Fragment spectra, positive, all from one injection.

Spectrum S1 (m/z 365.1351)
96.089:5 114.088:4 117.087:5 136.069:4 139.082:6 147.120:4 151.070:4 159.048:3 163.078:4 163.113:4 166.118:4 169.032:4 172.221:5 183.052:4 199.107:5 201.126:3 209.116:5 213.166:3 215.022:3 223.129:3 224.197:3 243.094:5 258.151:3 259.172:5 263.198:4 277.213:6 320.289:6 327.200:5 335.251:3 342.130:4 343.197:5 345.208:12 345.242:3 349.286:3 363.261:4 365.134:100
Best ion formula, uncertain: C20H22NaO5+. Another ion of the same compound would help confirm this. Eluted at 5.7 min.

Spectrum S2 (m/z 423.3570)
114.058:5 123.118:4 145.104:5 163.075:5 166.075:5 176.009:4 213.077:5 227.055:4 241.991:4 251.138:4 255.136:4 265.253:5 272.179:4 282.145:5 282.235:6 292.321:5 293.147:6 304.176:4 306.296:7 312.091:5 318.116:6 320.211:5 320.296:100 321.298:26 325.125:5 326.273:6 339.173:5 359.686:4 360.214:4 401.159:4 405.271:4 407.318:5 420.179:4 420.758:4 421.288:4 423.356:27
Best ion formula, uncertain: C25H47N2O3+. This scan alone may not settle the call. Eluted at 5.8 min.
Annotated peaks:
- 123.118: C9H15+
- 163.075: C10H11O2+
- 265.253: C18H33O+
- 320.296: C21H38NO+
- 423.356: C25H47N2O3+ precursor
Possible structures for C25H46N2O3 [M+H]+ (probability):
- CCCCCC=CCC=CCCCCCCCC(=O)NCCC[N+](C)(C)CC(=O)[O-] (34%)
- something else (66%)

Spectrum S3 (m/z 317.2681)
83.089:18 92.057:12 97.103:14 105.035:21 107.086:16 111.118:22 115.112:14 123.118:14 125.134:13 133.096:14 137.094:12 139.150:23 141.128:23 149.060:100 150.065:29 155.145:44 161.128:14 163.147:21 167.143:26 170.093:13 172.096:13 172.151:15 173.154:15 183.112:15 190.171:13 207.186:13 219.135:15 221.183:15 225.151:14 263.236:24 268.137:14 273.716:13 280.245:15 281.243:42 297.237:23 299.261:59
Best ion formula, uncertain: C18H37O4+. Eluted at 5.8 min.

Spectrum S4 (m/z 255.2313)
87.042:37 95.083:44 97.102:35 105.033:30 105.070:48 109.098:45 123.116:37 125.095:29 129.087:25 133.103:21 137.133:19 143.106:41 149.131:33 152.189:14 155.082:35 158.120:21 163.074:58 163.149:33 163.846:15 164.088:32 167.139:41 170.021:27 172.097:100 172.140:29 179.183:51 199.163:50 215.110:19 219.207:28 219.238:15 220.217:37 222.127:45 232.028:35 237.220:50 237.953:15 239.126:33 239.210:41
Best ion formula, uncertain: C16H31O2+. Some main peaks are unassigned, so the spectrum may be mixed. Eluted at 5.8 min.

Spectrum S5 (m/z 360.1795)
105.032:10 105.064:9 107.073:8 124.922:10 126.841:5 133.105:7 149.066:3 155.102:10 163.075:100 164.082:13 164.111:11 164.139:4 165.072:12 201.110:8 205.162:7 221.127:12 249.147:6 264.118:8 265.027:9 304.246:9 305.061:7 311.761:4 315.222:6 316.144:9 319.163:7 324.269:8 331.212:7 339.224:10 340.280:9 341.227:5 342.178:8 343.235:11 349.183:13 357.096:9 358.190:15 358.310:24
Likely formula C20H25NO5 ([M+H]+, ion C20H26NO5+). This scan alone may not settle the call. Eluted at 5.9 min.
Annotated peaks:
- 163.075: C10H11O2+
- 249.147: C15H21O3+

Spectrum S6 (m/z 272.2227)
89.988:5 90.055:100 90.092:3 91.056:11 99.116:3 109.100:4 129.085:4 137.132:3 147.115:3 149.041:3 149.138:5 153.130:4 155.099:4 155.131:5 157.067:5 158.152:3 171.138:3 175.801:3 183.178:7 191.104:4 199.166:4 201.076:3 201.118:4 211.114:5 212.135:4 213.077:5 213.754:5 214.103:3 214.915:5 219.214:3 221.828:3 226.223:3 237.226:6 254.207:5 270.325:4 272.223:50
Likely formula C15H29NO3 ([M+H]+, ion C15H30NO3+). Likely class: Carboxylic acids and derivatives. Eluted at 5.9 min.
Annotated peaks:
- 90.055: C3H8NO2+
- 272.223: C15H30NO3+ precursor

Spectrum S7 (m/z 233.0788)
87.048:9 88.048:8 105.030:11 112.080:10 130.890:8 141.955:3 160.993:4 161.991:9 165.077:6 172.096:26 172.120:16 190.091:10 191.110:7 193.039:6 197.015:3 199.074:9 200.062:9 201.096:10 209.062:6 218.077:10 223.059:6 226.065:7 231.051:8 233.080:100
Best ion formula, uncertain: C11H14NaO4+. Another ion of the same compound would help confirm this. Eluted at 5.9 min.

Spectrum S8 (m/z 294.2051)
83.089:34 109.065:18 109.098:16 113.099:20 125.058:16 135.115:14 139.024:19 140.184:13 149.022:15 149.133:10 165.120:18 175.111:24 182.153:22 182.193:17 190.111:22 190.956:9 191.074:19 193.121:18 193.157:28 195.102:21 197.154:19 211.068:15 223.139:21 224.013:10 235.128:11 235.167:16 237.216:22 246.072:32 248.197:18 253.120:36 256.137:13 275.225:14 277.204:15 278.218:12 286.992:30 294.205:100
Ion formula C15H29NNaO3+; adduct and structure open. Another ion of the same compound would help confirm this. Eluted at 5.9 min.

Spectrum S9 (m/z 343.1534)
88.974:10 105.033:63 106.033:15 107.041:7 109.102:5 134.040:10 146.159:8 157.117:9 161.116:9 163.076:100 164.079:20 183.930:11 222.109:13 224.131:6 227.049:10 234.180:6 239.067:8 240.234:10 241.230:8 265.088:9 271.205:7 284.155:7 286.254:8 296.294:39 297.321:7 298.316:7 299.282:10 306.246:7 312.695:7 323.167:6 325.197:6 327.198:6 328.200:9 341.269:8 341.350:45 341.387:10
Tentatively Di(propylene glycol) dibenzoate, CC(COCC(C)OC(=O)c1ccccc1)OC(=O)c1ccccc1 or a related isomer (C20H22O5, [M+H]+). Eluted at 6.0 min.

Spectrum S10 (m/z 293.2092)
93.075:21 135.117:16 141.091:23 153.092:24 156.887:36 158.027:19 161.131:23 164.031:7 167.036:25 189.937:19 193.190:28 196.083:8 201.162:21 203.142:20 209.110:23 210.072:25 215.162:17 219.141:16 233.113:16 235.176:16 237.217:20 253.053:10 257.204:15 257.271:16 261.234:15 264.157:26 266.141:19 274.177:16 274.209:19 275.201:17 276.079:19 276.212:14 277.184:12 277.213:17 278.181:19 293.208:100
Mass differences fit C6H6 to 215.162. Low-mass fragments fit 135.117 C10H15+. Eluted at 6.0 min.

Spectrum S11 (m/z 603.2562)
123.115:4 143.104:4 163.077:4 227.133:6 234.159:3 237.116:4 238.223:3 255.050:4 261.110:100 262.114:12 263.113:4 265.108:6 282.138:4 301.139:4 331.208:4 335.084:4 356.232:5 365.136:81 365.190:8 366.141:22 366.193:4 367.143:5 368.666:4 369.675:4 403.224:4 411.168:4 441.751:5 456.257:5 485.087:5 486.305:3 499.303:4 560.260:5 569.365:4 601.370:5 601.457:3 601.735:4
Unknown. Eluted at 6.0 min.

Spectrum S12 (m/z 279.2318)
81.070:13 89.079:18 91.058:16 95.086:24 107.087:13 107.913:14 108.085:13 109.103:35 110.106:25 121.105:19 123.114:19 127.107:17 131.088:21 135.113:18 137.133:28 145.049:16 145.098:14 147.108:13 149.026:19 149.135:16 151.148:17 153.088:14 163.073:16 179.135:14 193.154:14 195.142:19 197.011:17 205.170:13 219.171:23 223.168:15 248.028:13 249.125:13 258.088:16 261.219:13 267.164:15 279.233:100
Ion formula C18H31O2+; adduct and structure open. Some main peaks are unassigned, so the spectrum may be mixed. Eluted at 6.1 min.

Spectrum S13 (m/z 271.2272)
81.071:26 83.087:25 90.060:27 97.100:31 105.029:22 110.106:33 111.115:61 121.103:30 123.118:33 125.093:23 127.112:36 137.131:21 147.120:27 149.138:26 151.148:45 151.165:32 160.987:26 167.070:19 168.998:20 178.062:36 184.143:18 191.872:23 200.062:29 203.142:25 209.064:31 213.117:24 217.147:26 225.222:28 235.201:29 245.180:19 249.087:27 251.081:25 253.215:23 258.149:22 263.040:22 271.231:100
Mass differences fit H2O to 253.215, CH2O2 to 225.222. Low-mass fragments fit 123.118 C9H15+, 111.115 C8H15+, 97.100 C7H13+, 83.087 C6H11+, 81.071 C6H9+. Eluted at 6.1 min.

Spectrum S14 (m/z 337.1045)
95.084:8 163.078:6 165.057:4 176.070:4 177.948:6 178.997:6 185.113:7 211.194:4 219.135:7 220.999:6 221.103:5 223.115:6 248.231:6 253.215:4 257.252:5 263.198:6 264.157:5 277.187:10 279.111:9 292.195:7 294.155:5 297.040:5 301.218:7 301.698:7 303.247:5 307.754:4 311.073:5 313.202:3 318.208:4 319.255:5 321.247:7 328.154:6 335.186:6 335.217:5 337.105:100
Ion formula C18H18NaO5+; adduct and structure open. Another ion of the same compound would help confirm this. Eluted at 6.1 min.

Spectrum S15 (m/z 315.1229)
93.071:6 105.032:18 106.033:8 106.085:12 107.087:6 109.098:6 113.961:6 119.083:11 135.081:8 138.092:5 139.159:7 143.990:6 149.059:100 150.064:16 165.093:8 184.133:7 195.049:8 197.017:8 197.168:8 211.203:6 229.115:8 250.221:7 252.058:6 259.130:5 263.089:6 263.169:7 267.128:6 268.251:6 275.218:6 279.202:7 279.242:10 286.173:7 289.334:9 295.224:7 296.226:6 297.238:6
Tentatively Diethylene glycol dibenzoate, O=C(OCCOCCOC(=O)c1ccccc1)c1ccccc1 or a related isomer (C18H18O5, [M+H]+). Eluted at 6.1 min.
Annotated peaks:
- 93.071: C7H9+
- 105.032: C7H5O+
- 107.087: C8H11+
- 135.081: C9H11O+
- 149.059: C9H9O2+
- 165.093: C10H13O2+
Possible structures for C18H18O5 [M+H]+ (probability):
- Diethylene glycol dibenzoate, O=C(OCCOCCOC(=O)c1ccccc1)c1ccccc1 (43%)
- something else (57%)

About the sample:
Species: Homo sapiens
MS platform: maXis (Bruker Daltonics maXis series)
Preparation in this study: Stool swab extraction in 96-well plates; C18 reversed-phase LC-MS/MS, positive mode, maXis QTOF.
Material: human stool
Study: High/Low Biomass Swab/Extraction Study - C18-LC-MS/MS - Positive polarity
